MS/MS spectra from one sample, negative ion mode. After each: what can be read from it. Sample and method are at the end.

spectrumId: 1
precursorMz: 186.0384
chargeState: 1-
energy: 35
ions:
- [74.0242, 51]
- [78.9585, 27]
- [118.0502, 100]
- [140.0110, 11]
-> Tentative composition C5H9NNaO5-. Another ion of the same compound would help confirm this. Confidence 0.82. Eluted at 0.7 min.
Fragment ions: 118.0502 C4H8NO3- (CHNaO2 lost); 74.0242 C2H4NO2- (C3H5NaO3 lost)

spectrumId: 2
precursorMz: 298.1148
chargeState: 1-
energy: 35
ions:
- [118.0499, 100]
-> The ion is C10H20NO9-. A better scan would help confirm this. Confidence 0.97. Eluted at 0.7 min.
Possible structures for C9H19NO7 [M+HCOO]- (probability): CC(O)C(N)C(=O)OCC(O)C(O)C(O)CO (in silico), p=0.14; none of these, p=0.86
Fragment ions: 118.0499 C4H8NO3- (C6H12O6 lost)

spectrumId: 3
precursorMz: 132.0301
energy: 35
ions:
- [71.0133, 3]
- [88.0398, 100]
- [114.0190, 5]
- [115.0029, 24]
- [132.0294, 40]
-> [M-H]- of C4H7NO4: Aspartic acid, NC(CC(=O)O)C(=O)O. Class: Carboxylic acids and derivatives. A better scan would help confirm this. Confidence 0.90. Eluted at 0.7 min.
Possible structures for C4H7NO4 [M-H]- (probability): Aspartic acid, NC(CC(=O)O)C(=O)O, p=0.90; none of these, p=0.10
Fragment ions: 132.0294 C4H6NO4- precursor; 115.0029 C4H3O4- (NH3 lost); 114.0190 C4H4NO3- (H2O lost); 88.0398 C3H6NO2- (CO2 lost)

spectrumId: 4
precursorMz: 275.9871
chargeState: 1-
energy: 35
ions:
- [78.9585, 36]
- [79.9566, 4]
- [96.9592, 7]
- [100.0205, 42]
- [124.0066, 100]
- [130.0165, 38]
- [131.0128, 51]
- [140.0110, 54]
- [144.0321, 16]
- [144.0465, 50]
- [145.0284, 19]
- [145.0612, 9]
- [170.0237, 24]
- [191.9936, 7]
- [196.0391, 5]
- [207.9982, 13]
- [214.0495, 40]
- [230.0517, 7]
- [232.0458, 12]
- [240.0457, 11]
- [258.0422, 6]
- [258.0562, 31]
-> Candidate ion formulas, none certain: C5H12NO6P2S- (44% of fragment height). Eluted at 0.7 min.

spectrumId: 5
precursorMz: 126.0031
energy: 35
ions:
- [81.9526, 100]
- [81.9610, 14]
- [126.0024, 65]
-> Likely inorganic or metal-containing ion. Confidence 0.80. Eluted at 0.7 min.

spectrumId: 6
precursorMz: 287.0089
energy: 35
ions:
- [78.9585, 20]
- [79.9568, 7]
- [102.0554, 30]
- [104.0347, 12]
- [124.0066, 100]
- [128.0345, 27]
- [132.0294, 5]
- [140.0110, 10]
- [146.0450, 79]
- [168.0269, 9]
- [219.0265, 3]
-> No confident match or formula. The spectrum may be mixed. Eluted at 0.7 min.

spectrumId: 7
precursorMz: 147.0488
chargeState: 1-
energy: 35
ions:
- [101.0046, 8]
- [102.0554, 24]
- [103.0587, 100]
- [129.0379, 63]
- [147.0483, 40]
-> Mass differences fit H2O to 129.0379, CO2 to 103.0587. Eluted at 0.7 min.

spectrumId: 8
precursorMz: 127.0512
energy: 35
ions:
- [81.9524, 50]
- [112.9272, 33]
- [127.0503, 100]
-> Tentative composition C5H7N2O2-. Another ion of the same compound would help confirm this. Eluted at 0.7 min.

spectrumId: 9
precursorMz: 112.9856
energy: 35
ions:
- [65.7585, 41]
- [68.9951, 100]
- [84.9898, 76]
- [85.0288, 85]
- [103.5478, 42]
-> The ion is C2F3O2-. Confidence 0.94. Eluted at 0.7 min.
Fragment ions: 84.9898 CF3O- (CO lost); 68.9951 CF3- (CO2 lost)

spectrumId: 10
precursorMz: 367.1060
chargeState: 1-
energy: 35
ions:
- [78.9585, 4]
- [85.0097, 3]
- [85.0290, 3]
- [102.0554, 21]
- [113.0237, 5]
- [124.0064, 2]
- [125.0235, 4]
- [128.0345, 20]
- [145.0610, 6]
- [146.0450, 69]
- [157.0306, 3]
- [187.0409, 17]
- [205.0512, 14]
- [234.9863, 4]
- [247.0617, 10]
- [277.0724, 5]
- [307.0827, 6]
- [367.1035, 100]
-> Mass differences fit C6H10O5 to 205.0512, C6H12O6 to 187.0409. Eluted at 0.7 min.

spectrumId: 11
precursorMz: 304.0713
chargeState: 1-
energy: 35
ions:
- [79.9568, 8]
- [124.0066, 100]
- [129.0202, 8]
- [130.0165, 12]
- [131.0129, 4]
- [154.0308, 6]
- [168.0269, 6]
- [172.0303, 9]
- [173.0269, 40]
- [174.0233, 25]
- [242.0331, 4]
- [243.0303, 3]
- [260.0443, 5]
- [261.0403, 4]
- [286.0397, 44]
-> Tentative composition C8H18NO9S-. Another ion of the same compound would help confirm this. Confidence 0.79. The spectrum may be mixed. Eluted at 0.7 min.
Fragment ions: 173.0269 C7H9O3S- (CH9NO6 lost); 124.0066 C2H6NO3S- (C6H12O6 lost)

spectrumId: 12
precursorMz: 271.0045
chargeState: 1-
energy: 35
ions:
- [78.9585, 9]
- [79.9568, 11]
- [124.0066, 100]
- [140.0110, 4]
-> Tentative composition C4H12N2NaO6S2-. Another ion of the same compound would help confirm this. Confidence 0.75. Eluted at 0.7 min.
Fragment ions: 124.0066 C2H6NO3S- (C2H6NNaO3S lost)

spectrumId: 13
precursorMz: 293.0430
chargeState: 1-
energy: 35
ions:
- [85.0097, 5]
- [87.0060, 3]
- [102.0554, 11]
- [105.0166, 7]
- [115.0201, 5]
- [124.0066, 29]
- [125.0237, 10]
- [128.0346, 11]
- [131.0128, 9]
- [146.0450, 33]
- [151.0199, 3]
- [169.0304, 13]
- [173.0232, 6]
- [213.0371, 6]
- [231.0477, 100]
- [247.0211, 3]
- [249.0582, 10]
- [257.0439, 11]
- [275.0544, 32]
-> No confident match or formula. The spectrum may be mixed. Eluted at 0.7 min.

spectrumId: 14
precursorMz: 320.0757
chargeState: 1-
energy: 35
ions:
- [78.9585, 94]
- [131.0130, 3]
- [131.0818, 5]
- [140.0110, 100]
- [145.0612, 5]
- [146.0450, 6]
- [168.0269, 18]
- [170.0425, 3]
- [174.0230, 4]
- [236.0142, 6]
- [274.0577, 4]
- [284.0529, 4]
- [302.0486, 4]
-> C9H19ClNO9-; most likely C9H19NO9 as [M+Cl]-. No structure assigned. Another ion of the same compound would help confirm this. Confidence 0.78. Eluted at 0.7 min.
Fragment ions: 146.0450 C5H8NO4- (C4H11ClO5 lost); 140.0110 C3H7ClNO3- (C6H12O6 lost); 78.9585 CClO2-

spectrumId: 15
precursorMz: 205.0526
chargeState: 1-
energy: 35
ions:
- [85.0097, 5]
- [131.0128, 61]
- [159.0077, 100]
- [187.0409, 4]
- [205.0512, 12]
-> Tentative composition C11H9O4-. Confidence 0.83. The spectrum may be mixed. Eluted at 0.7 min.

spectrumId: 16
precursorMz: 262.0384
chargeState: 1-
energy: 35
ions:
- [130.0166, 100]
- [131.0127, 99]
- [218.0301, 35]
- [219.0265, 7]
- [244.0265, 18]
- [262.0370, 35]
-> Likely metal adduct ion. Confidence 0.60. Eluted at 0.7 min.

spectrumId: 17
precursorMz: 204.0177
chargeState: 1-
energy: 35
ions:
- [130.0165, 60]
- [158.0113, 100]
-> Likely metal adduct ion. Confidence 0.64. Eluted at 0.7 min.

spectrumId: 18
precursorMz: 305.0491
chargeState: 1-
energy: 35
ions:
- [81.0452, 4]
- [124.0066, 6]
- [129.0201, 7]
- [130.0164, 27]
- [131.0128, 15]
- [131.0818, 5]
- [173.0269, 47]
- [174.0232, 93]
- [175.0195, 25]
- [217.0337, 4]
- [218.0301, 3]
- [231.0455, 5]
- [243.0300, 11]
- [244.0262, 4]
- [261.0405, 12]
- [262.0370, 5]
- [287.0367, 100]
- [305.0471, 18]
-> Mass differences fit H2O to 287.0367. Candidate ion formulas, none certain: C15H11ClFN2O2- (71% of fragment height). Top candidate: [M-H]- of C15H12ClFN2O2. Under C15H11ClFN2O2-: assigned ions: 287.0367 C15H9ClFN2O-, 173.0269 C7H7ClFN2-. Eluted at 0.7 min.

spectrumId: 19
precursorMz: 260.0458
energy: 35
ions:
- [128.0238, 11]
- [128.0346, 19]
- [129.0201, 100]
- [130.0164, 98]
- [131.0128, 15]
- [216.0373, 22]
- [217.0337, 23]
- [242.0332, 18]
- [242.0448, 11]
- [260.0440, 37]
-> Mass differences fit H2O to 242.0332. Eluted at 0.8 min.

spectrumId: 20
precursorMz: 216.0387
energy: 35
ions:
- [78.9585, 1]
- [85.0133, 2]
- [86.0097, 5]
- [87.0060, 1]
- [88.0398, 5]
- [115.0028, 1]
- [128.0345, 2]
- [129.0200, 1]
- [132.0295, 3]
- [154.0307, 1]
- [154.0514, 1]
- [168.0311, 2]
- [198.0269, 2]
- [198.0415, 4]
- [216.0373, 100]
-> Mass differences fit H2O to 198.0269. Eluted at 0.8 min.

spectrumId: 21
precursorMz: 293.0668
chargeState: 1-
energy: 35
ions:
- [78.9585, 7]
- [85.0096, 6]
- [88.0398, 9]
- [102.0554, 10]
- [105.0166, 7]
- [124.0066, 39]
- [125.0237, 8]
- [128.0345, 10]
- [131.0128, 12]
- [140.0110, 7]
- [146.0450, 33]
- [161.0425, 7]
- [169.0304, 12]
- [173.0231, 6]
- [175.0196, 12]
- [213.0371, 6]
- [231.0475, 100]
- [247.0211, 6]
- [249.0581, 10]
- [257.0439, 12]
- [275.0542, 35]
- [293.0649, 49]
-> Mass differences fit H2O to 275.0542, 2 H2O to 257.0439, C6H10O5 to 131.0128. Eluted at 0.8 min.

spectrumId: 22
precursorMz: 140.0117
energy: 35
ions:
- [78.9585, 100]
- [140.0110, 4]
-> Likely Ethanolamine phosphate, NCCOP(=O)(O)O (C2H8NO4P, [M-H]-). Class: Organic phosphoric acids and derivatives. Confidence 0.89. Eluted at 0.8 min.
Possible structures for C2H8NO4P [M-H]- (probability): Ethanolamine phosphate, NCCOP(=O)(O)O, p=0.89; none of these, p=0.11
Fragment ions: 140.0110 C2H7NO4P- precursor; 78.9585 O3P- metaphosphate

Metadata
Species: Homo sapiens
Instrument: Thermo Fusion Tribrid Orbitrap
Study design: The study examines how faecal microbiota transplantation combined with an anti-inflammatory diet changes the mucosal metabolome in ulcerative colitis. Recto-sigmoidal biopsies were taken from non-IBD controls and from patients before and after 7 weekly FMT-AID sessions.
Sample metadata: material: colon biopsy; clinical group: ulcerative colitis; treatment: before FMT-AID; chromatography: Reversed phase; ACQUITY UPLC CSH C18 (100 x 1 mm, 1.7 um); factor: Pre-FMT
Dataset: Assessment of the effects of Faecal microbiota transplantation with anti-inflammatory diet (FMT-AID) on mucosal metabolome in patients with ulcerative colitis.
